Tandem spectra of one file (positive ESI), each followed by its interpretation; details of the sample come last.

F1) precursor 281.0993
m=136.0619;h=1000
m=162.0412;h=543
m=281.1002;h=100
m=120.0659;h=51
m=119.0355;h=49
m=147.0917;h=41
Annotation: Tentatively 3-hydroxy-2-(7H-purin-6-ylcarbamoylamino)butanoic acid, CC(O)C(NC(=O)Nc1ncnc2nc[nH]c12)C(=O)O (C10H12N6O4, [M+H]+). Energy setting: 27.5.
Ranked candidates for C10H12N6O4 [M+H]+: 0.66 3-hydroxy-2-(7H-purin-6-ylcarbamoylamino)butanoic acid, CC(O)C(NC(=O)Nc1ncnc2nc[nH]c12)C(=O)O; 0.34 not listed
Peaks: 281.1002 C10H13N6O4+ precursor; 162.0412 C6H4N5O+; 136.0619 C5H6N5+; 120.0659 C4H10NO3+; 119.0355 C5H3N4+

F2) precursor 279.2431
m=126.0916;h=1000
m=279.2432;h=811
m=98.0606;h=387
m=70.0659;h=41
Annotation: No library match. Candidate ion formulas, none certain: C17H31N2O+ (73% of fragment height). Top candidate: [M+H]+ of C17H30N2O. If C17H31N2O+: main product ions: 126.0916 C7H12NO+, 98.0606 C5H8NO+, 70.0659 C4H8N+. Energy setting: 27.5.

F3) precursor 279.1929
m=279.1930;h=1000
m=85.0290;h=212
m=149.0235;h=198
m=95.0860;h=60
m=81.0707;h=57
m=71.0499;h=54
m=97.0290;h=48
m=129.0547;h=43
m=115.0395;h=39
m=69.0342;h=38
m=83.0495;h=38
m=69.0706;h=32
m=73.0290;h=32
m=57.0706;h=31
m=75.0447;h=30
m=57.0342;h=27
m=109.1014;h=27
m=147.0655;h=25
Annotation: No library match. Formula: undetermined. Fragments with one fitting formula: 147.0655 C6H11O4+, 129.0547 C6H9O3+, 115.0395 C5H7O3+, 109.1014 C8H13+, 95.0860 C7H11+, 85.0290 C4H5O2+, 83.0495 C5H7O+, 73.0290 C3H5O2+. Energy setting: 27.5.

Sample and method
Study organism: Ilex latifolia
Instrument: Q Exactive
Data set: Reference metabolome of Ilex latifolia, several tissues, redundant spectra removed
